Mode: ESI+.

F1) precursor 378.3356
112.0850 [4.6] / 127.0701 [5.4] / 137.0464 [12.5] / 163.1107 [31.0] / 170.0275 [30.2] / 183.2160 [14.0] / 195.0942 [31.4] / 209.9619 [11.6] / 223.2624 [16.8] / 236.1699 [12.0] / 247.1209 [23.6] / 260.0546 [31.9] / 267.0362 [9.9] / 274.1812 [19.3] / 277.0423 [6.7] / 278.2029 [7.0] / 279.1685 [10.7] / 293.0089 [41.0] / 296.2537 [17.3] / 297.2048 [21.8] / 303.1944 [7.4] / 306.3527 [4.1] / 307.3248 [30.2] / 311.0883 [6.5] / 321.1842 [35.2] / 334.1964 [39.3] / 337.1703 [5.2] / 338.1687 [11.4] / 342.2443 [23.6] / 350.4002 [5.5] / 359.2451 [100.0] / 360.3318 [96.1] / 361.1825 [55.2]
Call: The ion is C22H45NNaO2+. This ion alone may not settle the call. Some main peaks are unassigned, so the spectrum may be mixed. Eluted at 31.3 min.

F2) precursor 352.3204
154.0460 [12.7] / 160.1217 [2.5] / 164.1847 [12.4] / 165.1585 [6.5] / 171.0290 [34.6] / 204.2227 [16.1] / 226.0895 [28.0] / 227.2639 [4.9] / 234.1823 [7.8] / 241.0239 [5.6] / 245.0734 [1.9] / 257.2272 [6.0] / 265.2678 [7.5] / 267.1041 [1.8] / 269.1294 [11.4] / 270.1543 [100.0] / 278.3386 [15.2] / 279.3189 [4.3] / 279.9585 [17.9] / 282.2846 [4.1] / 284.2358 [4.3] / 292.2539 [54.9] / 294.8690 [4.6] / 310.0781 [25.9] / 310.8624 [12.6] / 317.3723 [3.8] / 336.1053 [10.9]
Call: Ion formula probably C20H43NNaO2+. This ion alone may not settle the call. Some main peaks are unassigned, so the spectrum may be mixed. Eluted at 31.5 min.

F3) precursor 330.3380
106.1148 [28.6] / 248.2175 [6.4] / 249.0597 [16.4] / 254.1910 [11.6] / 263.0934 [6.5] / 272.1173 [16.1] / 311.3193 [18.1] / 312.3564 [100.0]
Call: Ion formula probably C20H44NO2+. Some main peaks are unassigned, so the spectrum may be mixed. Eluted at 31.3 min.

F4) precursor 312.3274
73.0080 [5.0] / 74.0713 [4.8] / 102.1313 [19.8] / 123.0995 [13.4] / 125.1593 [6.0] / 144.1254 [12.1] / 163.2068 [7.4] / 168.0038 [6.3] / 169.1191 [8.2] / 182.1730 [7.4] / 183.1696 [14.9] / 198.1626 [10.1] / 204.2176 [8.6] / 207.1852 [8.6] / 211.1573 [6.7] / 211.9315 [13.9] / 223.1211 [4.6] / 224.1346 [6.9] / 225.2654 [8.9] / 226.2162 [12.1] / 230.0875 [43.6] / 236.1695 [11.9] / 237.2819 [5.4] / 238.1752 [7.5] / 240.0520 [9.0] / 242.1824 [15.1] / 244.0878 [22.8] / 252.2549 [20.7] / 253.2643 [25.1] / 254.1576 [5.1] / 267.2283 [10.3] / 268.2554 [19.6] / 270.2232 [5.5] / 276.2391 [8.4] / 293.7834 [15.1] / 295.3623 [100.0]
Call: Ion formula probably C20H42NO+. A better scan would help confirm this. Some main peaks are unassigned, so the spectrum may be mixed. Eluted at 31.2 min.

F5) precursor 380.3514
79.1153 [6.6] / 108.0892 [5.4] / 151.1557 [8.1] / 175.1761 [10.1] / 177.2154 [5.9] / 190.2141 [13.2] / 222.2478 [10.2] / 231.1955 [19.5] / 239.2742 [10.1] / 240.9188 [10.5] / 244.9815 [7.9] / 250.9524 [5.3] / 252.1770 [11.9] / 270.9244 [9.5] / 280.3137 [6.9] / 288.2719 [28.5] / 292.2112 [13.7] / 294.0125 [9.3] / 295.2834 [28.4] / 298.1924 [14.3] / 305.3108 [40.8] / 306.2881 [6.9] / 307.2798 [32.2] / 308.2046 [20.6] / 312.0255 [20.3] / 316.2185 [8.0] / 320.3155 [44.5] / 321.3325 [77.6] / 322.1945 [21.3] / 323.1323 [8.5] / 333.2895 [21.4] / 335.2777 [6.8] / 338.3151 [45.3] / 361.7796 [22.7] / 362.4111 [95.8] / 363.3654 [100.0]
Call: Ion formula probably C22H47NNaO2+. This ion alone may not settle the call. Eluted at 31.4 min.

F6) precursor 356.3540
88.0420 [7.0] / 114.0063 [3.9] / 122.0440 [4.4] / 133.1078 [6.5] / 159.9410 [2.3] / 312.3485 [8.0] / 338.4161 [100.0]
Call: Ion formula probably C22H46NO2+. Some main peaks are unassigned, so the spectrum may be mixed. Eluted at 31.4 min.

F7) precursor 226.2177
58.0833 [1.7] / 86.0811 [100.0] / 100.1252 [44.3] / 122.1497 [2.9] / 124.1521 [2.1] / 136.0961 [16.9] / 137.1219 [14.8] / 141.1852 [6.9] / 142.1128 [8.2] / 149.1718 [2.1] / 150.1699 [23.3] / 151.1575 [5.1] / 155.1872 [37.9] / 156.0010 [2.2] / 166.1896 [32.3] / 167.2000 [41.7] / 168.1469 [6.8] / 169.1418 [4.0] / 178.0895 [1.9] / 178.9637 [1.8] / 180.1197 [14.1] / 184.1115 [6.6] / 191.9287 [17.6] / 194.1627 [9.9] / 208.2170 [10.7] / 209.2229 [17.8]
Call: Ion formula probably C14H28NO+. A better scan would help confirm this. Some main peaks are unassigned, so the spectrum may be mixed. Eluted at 31.5 min.

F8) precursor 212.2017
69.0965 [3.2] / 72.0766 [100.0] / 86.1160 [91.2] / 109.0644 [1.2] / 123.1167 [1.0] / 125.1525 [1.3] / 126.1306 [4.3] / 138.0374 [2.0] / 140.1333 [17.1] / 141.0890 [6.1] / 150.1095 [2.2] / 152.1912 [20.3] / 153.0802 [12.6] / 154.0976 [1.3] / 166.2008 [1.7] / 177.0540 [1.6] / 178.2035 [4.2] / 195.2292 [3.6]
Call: Ion formula probably C13H26NO+. A better scan would help confirm this. Some main peaks are unassigned, so the spectrum may be mixed. Eluted at 31.3 min.

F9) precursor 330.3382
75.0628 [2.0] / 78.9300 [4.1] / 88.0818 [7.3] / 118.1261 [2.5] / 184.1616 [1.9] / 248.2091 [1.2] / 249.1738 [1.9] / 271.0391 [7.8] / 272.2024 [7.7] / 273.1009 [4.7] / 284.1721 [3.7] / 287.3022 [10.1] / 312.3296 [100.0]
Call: Ion formula probably C20H44NO2+. Eluted at 31.5 min.

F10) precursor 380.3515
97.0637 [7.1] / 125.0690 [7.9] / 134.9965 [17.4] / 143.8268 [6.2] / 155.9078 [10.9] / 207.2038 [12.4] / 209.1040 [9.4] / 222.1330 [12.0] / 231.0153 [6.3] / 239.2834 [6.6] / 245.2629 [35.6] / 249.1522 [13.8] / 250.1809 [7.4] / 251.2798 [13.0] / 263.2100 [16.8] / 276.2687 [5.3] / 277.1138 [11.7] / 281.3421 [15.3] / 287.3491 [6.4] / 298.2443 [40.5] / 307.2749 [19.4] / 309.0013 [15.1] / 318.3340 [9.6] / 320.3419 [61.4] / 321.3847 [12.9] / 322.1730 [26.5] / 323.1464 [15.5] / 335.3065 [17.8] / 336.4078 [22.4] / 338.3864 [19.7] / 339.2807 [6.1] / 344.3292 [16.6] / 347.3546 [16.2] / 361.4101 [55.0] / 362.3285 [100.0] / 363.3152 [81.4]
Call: Ion formula probably C22H47NNaO2+. This ion alone may not settle the call. Some main peaks are unassigned, so the spectrum may be mixed. Eluted at 31.3 min.

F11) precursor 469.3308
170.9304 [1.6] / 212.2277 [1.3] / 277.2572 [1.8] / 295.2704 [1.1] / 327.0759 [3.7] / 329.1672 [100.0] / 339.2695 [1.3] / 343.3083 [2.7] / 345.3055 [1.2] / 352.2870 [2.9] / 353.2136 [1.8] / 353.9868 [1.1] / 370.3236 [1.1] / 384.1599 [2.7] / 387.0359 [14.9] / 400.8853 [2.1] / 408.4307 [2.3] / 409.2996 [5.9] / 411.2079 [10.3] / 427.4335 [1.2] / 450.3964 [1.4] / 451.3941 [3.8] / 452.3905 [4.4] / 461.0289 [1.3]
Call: Ion formula probably C28H46NaO4+. A better scan would help confirm this. Some main peaks are unassigned, so the spectrum may be mixed. Eluted at 31.3 min.

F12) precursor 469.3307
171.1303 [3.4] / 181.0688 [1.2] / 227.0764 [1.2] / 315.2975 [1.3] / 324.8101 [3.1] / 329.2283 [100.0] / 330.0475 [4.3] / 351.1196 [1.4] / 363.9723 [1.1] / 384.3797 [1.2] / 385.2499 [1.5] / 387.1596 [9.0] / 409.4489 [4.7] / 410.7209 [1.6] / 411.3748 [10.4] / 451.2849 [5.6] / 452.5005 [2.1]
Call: Ion formula probably C28H46NaO4+. A better scan would help confirm this. Eluted at 31.4 min.

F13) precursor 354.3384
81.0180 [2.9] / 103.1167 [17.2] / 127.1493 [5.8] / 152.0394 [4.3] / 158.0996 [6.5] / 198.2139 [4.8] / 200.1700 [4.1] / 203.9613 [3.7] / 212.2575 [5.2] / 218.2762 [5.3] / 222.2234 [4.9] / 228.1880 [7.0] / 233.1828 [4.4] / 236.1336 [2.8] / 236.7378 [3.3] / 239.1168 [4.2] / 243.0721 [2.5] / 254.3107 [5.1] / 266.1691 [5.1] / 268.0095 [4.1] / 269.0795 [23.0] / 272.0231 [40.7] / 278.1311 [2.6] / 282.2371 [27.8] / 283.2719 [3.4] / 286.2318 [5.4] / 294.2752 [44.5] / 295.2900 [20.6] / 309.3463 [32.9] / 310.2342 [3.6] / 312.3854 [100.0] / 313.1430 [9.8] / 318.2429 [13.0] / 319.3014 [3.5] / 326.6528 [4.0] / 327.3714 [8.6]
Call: Ion formula probably C22H44NO2+. A better scan would help confirm this. Some main peaks are unassigned, so the spectrum may be mixed. Eluted at 31.4 min.

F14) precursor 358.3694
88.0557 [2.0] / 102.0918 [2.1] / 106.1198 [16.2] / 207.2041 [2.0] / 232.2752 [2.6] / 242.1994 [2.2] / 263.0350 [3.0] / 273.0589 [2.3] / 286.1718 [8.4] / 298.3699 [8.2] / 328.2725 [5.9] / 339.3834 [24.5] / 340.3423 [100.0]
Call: Ion formula probably C22H48NO2+. Eluted at 31.4 min.

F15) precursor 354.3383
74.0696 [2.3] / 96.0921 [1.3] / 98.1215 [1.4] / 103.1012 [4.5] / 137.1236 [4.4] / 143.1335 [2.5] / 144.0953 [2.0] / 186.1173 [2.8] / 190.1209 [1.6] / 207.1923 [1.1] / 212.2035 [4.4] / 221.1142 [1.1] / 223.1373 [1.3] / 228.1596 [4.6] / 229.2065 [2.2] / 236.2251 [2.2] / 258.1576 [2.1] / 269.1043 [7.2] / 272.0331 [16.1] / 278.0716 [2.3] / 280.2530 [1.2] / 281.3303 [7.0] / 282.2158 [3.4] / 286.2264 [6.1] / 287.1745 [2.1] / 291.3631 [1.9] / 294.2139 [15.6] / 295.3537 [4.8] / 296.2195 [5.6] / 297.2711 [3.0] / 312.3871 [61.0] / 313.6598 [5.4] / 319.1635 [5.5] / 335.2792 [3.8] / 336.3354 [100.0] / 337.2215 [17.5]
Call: Ion formula probably C22H44NO2+. A better scan would help confirm this. Some main peaks are unassigned, so the spectrum may be mixed. Eluted at 31.2 min.

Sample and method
Organism: Homo sapiens
Instrument: LTQ Orbitrap Velos
Time: 48 h
Strain: HEK293T
Treatment: viral protein orf9c plasmid
Material: cells
Data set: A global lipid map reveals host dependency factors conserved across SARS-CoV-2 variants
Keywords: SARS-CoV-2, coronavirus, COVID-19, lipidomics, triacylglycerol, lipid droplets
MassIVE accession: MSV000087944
